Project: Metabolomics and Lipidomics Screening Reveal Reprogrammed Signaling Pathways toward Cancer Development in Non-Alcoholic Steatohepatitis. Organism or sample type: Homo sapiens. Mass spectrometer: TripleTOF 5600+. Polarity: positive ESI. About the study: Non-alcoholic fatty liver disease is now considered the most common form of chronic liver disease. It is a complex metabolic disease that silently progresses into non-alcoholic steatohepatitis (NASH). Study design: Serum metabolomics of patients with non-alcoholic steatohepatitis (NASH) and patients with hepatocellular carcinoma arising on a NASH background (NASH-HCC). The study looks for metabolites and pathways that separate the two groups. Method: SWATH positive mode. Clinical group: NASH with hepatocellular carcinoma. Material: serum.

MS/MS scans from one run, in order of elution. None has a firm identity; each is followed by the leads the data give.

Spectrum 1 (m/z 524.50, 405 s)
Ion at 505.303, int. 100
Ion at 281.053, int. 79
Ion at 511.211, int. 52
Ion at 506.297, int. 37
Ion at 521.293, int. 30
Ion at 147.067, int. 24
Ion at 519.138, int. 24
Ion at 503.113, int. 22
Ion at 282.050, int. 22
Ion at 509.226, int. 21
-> Likely siloxane background ion. A better scan would help confirm this. Confidence 0.93.

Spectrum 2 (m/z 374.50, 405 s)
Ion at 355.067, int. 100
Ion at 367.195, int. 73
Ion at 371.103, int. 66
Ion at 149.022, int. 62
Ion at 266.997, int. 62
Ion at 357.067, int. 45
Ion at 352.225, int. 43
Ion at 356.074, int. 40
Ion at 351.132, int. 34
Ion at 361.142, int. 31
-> Likely siloxane background ion. A better scan would help confirm this. Confidence 0.93.

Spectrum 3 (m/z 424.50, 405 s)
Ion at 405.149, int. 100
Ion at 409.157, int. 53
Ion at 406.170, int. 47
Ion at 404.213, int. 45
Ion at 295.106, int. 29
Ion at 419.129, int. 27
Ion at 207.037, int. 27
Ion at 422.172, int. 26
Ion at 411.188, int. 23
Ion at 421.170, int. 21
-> Likely siloxane background ion. A better scan would help confirm this. Confidence 0.93.

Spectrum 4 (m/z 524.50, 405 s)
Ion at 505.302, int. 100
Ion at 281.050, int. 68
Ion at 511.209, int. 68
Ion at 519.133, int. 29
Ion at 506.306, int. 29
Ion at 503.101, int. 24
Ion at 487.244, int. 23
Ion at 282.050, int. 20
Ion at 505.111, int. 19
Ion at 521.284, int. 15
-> Likely siloxane background ion. A better scan would help confirm this. Confidence 0.93.

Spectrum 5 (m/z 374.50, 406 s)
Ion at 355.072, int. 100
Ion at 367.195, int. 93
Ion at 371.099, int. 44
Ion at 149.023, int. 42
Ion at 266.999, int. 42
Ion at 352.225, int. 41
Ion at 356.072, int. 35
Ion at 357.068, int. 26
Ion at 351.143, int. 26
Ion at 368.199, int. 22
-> Likely siloxane background ion. A better scan would help confirm this. Confidence 0.93.

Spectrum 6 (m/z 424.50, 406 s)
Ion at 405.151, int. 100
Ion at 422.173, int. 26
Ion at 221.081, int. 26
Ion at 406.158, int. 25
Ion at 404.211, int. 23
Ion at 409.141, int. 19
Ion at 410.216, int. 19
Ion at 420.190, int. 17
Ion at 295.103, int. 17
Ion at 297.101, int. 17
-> Likely siloxane background ion. A better scan would help confirm this. Confidence 0.93.

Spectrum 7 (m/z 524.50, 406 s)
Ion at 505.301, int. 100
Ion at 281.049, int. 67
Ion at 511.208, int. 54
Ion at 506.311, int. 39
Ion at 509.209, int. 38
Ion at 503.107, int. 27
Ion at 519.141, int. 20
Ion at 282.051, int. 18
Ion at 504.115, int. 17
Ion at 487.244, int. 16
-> Likely siloxane background ion. A better scan would help confirm this. Confidence 0.93.

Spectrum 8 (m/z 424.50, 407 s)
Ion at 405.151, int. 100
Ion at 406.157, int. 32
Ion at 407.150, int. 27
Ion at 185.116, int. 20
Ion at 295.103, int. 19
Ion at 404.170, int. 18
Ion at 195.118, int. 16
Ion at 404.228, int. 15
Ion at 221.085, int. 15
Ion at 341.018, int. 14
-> Likely siloxane background ion. A better scan would help confirm this. Confidence 0.93.

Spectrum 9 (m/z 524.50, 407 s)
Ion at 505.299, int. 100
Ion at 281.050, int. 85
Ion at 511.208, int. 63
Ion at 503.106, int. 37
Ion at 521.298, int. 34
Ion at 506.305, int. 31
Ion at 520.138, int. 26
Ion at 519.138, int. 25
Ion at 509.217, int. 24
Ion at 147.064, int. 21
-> Likely siloxane background ion. A better scan would help confirm this. Confidence 0.93.

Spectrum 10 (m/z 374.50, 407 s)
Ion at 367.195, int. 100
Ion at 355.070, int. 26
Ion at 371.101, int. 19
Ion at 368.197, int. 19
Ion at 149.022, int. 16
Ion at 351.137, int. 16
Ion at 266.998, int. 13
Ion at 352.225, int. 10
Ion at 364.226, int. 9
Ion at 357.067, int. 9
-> Likely siloxane background ion. A better scan would help confirm this. Confidence 0.93.

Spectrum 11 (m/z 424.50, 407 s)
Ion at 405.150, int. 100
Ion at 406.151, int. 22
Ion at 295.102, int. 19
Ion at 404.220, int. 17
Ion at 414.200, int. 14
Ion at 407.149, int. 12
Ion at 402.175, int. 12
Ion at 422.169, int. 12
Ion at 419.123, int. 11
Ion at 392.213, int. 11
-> Likely siloxane background ion. A better scan would help confirm this. Confidence 0.93.

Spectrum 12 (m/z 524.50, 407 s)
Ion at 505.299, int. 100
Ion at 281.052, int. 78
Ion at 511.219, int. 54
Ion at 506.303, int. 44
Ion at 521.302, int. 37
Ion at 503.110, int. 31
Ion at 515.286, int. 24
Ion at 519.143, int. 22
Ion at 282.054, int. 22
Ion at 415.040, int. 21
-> Likely siloxane background ion. A better scan would help confirm this. Confidence 0.93.

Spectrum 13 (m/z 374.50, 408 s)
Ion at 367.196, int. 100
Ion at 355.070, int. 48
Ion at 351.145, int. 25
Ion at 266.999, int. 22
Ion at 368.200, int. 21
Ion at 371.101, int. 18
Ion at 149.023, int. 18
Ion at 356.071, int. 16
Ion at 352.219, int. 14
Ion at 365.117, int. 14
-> Likely siloxane background ion. A better scan would help confirm this. Confidence 0.93.

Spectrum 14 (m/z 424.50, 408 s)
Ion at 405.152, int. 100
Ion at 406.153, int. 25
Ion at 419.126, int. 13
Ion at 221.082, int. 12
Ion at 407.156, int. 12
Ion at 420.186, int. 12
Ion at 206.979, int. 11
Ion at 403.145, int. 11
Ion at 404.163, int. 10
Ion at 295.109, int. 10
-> Likely siloxane background ion. A better scan would help confirm this. Confidence 0.93.

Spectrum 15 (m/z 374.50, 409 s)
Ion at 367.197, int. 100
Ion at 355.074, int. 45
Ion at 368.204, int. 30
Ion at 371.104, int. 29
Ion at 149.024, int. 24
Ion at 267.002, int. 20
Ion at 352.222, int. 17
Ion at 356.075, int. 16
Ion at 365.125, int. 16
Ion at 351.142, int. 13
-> Likely siloxane background ion. A better scan would help confirm this. Confidence 0.93.
